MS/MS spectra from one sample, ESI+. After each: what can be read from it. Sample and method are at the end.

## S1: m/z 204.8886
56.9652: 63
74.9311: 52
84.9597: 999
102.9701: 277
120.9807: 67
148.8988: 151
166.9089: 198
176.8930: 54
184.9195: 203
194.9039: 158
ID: Reads as inorganic or metal-containing ion. It comes off at 19 s.

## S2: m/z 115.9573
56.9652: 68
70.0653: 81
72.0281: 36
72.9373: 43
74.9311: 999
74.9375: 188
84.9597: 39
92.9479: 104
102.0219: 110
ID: Reads as inorganic or metal-containing ion. It comes off at 20 s.

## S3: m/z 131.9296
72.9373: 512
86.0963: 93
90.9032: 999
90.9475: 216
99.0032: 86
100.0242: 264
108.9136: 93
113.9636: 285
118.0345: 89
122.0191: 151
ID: Reads as inorganic or metal-containing ion. It comes off at 21 s.

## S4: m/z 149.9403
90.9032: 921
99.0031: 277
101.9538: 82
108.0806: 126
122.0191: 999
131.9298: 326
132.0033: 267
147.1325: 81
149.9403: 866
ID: Probably not a sample metabolite as such: iron adduct ion, FeC2H5NOCl+. It comes off at 25 s.

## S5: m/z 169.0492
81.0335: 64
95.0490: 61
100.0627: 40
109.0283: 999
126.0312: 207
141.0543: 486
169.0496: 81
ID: Ion C8H9O4+, likely [M+H]+ of C8H8O4; structure open. This scan alone may not settle the call. It comes off at 86 s.
Chance of each structure for C8H8O4 [M+H]+: 2,6-Dimethoxyquinone, COC1=CC(=O)C=C(OC)C1=O 0.30 | 2,5-Dimethoxy-1,4-benzoquinone, COC1=CC(=O)C(OC)=CC1=O 0.15 | 4,5-dimethoxycyclohexa-3,5-diene-1,2-dione, COC1=CC(=O)C(=O)C=C1OC 0.08 | 3,5-dimethoxycyclohexa-3,5-diene-1,2-dione, COC1=CC(=O)C(=O)C(OC)=C1 0.05 | something else 0.42
Peak assignments: 169.0496: C8H9O4+ (precursor) | 141.0543: C7H9O3+ (loss of CO) | 126.0312: C6H6O3+• | 109.0283: C6H5O2+ (loss of C2H4O2) | 95.0490: C6H7O+ (loss of C2H2O3) | 81.0335: C5H5O+ (loss of C3H4O3)

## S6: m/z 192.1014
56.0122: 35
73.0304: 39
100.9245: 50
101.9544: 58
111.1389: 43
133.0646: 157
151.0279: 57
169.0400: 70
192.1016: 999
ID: Tentative composition C11H14NO2+. It comes off at 126 s.

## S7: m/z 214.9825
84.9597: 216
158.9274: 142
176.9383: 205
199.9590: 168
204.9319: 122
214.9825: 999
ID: Reads as inorganic or metal-containing ion. It comes off at 140 s.

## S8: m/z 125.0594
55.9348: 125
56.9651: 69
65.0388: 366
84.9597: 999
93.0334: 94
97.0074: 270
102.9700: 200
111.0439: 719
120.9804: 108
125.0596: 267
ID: Ion formula C7H9O2+; adduct and structure open. This scan alone may not settle the call. Much of the strong signal is not assigned to this ion. It comes off at 144 s.

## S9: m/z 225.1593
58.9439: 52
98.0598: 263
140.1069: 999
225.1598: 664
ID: Ion C12H21N2O2+, likely [M+H]+ of C12H20N2O2; structure open. It comes off at 144 s.
Peak assignments: 225.1598: C12H21N2O2+ (precursor) | 140.1069: C8H14NO+ (loss of C4H7NO) | 98.0598: C5H8NO+ (loss of C7H13NO)

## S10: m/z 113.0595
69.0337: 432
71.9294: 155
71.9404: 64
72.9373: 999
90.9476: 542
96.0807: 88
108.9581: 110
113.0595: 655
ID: Ion formula C6H9O2+; adduct and structure open. This scan alone may not settle the call. Much of the strong signal is not assigned to this ion. It comes off at 149 s.

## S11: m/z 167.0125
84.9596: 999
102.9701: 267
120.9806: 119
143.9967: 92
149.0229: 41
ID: Reads as inorganic or metal-containing ion. It comes off at 152 s.

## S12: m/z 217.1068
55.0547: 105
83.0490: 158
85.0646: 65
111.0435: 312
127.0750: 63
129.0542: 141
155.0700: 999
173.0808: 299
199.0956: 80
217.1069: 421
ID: Tentatively Lactone G (AA-DEG), O=C1CCCCC(=O)OCCOCCO1 (C10H16O5, [M+H]+). It comes off at 163 s.
Chance of each structure for C10H16O5 [M+H]+: Lactone G (AA-DEG), O=C1CCCCC(=O)OCCOCCO1 0.61 | something else 0.39
Peak assignments: 217.1069: C10H17O5+ (precursor) | 199.0956: C10H15O4+ (loss of H2O) | 173.0808: C8H13O4+ (loss of C2H4O) | 155.0700: C8H11O3+ (loss of C2H6O2) | 129.0542: C6H9O3+ (loss of C4H8O2) | 127.0750: C7H11O2+ (loss of C3H6O3) | 111.0435: C6H7O2+ (loss of C4H10O3) | 85.0646: C5H9O+ (loss of C5H8O4) | 83.0490: C5H7O+ (loss of C5H10O4) | 55.0547: C4H7+ (loss of C6H10O5)

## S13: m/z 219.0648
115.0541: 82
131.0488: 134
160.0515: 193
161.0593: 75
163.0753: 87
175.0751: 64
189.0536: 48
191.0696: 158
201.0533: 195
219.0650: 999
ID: Ion formula C12H11O4+; adduct and structure open. It comes off at 166 s.
Peak assignments: 219.0650: C12H11O4+ (precursor) | 191.0696: C11H11O3+ (loss of CO) | 189.0536: C11H9O3+ (loss of CH2O) | 175.0751: C11H11O2+ (loss of CO2) | 163.0753: C10H11O2+ (loss of C2O2) | 161.0593: C10H9O2+ (loss of C2H2O2) | 160.0515: C10H8O2+• | 131.0488: C9H7O+ (loss of C3H4O3) | 115.0541: C9H7+ (loss of C3H4O4)

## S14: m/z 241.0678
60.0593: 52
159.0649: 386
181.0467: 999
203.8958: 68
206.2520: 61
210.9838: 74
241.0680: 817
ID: Tentatively triacetin, CC(=O)OCC(COC(C)=O)OC(C)=O (C9H14O6, [M+Na]+). It comes off at 178 s.
Chance of each structure for C9H14O6 [M+Na]+: triacetin, CC(=O)OCC(COC(C)=O)OC(C)=O 0.56 | dimethyl 3-acetyloxypentanedioate, COC(=O)CC(CC(=O)OC)OC(C)=O 0.05 | something else 0.39
Peak assignments: 241.0680: C9H14NaO6+ (precursor) | 181.0467: C7H10NaO4+ (loss of C2H4O2) | 159.0649: C7H11O4+ (loss of C2H3NaO2)

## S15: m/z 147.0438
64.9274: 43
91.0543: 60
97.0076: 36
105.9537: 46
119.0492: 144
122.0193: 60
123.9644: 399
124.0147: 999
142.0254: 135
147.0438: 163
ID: Ion formula C9H7O2+; adduct and structure open. Possibly formed in the source. Much of the strong signal is not assigned to this ion. It comes off at 190 s.

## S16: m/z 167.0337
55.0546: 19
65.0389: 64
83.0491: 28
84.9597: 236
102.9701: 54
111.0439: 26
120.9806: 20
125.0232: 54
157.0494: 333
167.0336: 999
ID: Ion formula C8H7O4+; adduct and structure open. It comes off at 200 s.

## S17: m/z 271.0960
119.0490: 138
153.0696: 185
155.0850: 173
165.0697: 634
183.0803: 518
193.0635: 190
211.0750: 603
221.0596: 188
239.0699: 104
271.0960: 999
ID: [M+H]+ of C16H14O4; a weak lead is COc1cc(C=Cc2ccc(O)c(C=O)c2)ccc1O or something close to it. Class: Stilbenes. It comes off at 226 s.
Chance of each structure for C16H14O4 [M+H]+: COc1cc(C=Cc2ccc(O)c(C=O)c2)ccc1O 0.12 | COc1cc(C=Cc2ccc(O)cc2)cc(C=O)c1O (in silico) 0.05 | something else 0.83
Peak assignments: 271.0960: C16H15O4+ (precursor) | 239.0699: C15H11O3+ (loss of CH4O) | 221.0596: C15H9O2+ (loss of CH6O2) | 211.0750: C14H11O2+ (loss of C2H4O2) | 183.0803: C13H11O+ (loss of C3H4O3) | 165.0697: C13H9+ (loss of C3H6O4) | 155.0850: C12H11+ (loss of C4H4O4) | 153.0696: C12H9+ (loss of C4H6O4) | 119.0490: C8H7O+ (loss of C8H8O3)

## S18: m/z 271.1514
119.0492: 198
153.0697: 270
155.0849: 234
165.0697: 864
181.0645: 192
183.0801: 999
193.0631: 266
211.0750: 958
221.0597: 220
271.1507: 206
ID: Small ions: 155.0849 C12H11+. It comes off at 228 s.

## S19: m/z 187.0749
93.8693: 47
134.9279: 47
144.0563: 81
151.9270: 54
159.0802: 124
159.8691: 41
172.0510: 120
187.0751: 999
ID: Ion C12H11O2+, likely [M+H]+ of C12H10O2; structure open. It comes off at 235 s.
Peak assignments: 187.0751: C12H11O2+ (precursor) | 172.0510: C11H8O2+• | 159.0802: C11H11O+ (loss of CO) | 144.0563: C10H8O+•

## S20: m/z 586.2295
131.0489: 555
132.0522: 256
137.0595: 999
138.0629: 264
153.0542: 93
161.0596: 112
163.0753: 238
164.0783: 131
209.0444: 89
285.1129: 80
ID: Small ions: 153.0542 C8H9O3+, 137.0595 C8H9O2+. It comes off at 236 s.

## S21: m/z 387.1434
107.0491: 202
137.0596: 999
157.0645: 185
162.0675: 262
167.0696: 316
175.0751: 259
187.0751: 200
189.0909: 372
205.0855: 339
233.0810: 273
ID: [M+H]+ of C21H22O7; a weak lead is COc1cc(CC2COC(=O)C2=Cc2cc(OC)c(O)c(OC)c2)ccc1O or something close to it. Class: Furanoid lignans. It comes off at 250 s.
Peak assignments: 233.0810: C13H13O4+ (loss of C8H10O3) | 205.0855: C12H13O3+ (loss of C9H10O4) | 189.0909: C12H13O2+ (loss of C9H10O5) | 187.0751: C12H11O2+ | 175.0751: C11H11O2+ | 167.0696: C9H11O3+ | 162.0675: C10H10O2+• | 157.0645: C11H9O+ | 137.0596: C8H9O2+ | 107.0491: C7H7O+

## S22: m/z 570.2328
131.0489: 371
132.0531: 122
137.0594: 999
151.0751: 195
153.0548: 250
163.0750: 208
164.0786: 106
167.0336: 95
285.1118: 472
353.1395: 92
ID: Tentative composition C30H36NO10+. It comes off at 251 s.
Peak assignments: 285.1118: C17H17O4+ | 167.0336: C8H7O4+ | 163.0750: C10H11O2+ | 153.0548: C8H9O3+ | 151.0751: C9H11O2+ | 137.0594: C8H9O2+ | 131.0489: C9H7O+

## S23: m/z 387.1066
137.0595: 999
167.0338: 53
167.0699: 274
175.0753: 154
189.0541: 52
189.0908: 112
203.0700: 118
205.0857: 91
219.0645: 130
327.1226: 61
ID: Tentative composition C20H19O8+. It comes off at 256 s.
Peak assignments: 219.0645: C12H11O4+ (loss of C8H8O4) | 205.0857: C12H13O3+ (loss of C8H6O5) | 203.0700: C12H11O3+ (loss of C8H8O5) | 189.0908: C12H13O2+ (loss of C8H6O6) | 189.0541: C11H9O3+ (loss of C9H10O5) | 175.0753: C11H11O2+ | 167.0699: C9H11O3+ | 167.0338: C8H7O4+ | 137.0595: C8H9O2+

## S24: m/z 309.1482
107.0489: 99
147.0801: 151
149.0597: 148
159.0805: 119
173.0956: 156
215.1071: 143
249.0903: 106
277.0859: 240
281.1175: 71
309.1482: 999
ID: Ion formula C20H21O3+; adduct and structure open. It comes off at 263 s.
Peak assignments: 309.1482: C20H21O3+ (precursor) | 281.1175: C18H17O3+ (loss of C2H4) | 249.0903: C17H13O2+ (loss of C3H8O) | 215.1071: C14H15O2+ (loss of C6H6O) | 173.0956: C12H13O+ (loss of C8H8O2) | 159.0805: C11H11O+ (loss of C9H10O2) | 149.0597: C9H9O2+ (loss of C11H12O) | 147.0801: C10H11O+ (loss of C10H10O2) | 107.0489: C7H7O+

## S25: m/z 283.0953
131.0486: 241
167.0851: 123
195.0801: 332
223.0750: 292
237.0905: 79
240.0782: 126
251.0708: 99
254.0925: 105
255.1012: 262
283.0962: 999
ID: Ion C17H15O4+, likely [M+H]+ of C17H14O4; structure open. It comes off at 264 s.
Chance of each structure for C17H14O4 [M+H]+: COc1cc(-c2oc3ccc(C=O)cc3c2C)ccc1O 0.11 | something else 0.89
Peak assignments: 283.0962: C17H15O4+ (precursor) | 255.1012: C16H15O3+ (loss of CO) | 254.0925: C16H14O3+• | 251.0708: C16H11O3+ (loss of CH4O) | 240.0782: C15H12O3+• | 237.0905: C16H13O2+ (loss of CH2O2) | 223.0750: C15H11O2+ (loss of C2H4O2) | 195.0801: C14H11O+ (loss of C3H4O3) | 167.0851: C13H11+ (loss of C4H4O4) | 131.0486: C9H7O+ (loss of C8H8O3)

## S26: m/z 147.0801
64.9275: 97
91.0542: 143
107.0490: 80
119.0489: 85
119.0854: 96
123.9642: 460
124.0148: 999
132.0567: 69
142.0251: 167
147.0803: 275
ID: Ion formula C10H11O+; adduct and structure open. Much of the strong signal is not assigned to this ion. It comes off at 269 s.

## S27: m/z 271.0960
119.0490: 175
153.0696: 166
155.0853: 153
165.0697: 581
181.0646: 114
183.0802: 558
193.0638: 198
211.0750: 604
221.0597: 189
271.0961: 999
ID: [M+H]+ of C16H14O4; a weak lead is COc1cc(C=Cc2ccc(O)c(C=O)c2)ccc1O or something close to it. Class: Stilbenes. It comes off at 271 s.
Chance of each structure for C16H14O4 [M+H]+: COc1cc(C=Cc2ccc(O)c(C=O)c2)ccc1O 0.12 | COc1cc(C=Cc2ccc(O)cc2)cc(C=O)c1O (in silico) 0.05 | something else 0.83
Peak assignments: 271.0961: C16H15O4+ (precursor) | 221.0597: C15H9O2+ (loss of CH6O2) | 211.0750: C14H11O2+ (loss of C2H4O2) | 193.0638: C14H9O+ (loss of C2H6O3) | 183.0802: C13H11O+ (loss of C3H4O3) | 181.0646: C13H9O+ (loss of C3H6O3) | 165.0697: C13H9+ (loss of C3H6O4) | 155.0853: C12H11+ (loss of C4H4O4) | 153.0696: C12H9+ (loss of C4H6O4) | 119.0490: C8H7O+ (loss of C8H8O3)

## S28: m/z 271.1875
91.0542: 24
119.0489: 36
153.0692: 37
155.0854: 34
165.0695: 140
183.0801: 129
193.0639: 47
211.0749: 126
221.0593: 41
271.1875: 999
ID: Tentative composition C13H28NaO4+. This ion alone may not settle the call. It comes off at 279 s.

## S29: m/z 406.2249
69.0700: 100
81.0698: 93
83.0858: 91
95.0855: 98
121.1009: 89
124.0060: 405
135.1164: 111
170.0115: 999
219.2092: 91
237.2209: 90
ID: Tentative composition C19H36NO6S+. It comes off at 285 s.
Peak assignments: 237.2209: C16H29O+ (loss of C3H7NO5S) | 170.0115: C3H8NO5S+ | 135.1164: C10H15+ | 124.0060: C2H6NO3S+ | 121.1009: C9H13+ | 95.0855: C7H11+ | 83.0858: C6H11+ | 81.0698: C6H9+ | 69.0700: C5H9+

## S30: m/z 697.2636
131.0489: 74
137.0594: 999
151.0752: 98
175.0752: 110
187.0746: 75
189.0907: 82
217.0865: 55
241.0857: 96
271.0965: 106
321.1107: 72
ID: Tentative composition C40H41O11+. This ion alone may not settle the call. It comes off at 296 s.
Peak assignments: 321.1107: C20H17O4+ | 271.0965: C16H15O4+ | 241.0857: C15H13O3+ | 217.0865: C13H13O3+ | 189.0907: C12H13O2+ | 187.0746: C12H11O2+ | 175.0752: C11H11O2+ | 151.0752: C9H11O2+ | 137.0594: C8H9O2+ | 131.0489: C9H7O+

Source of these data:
Source given for the study: environmental samples
Acquired on: Q Exactive
This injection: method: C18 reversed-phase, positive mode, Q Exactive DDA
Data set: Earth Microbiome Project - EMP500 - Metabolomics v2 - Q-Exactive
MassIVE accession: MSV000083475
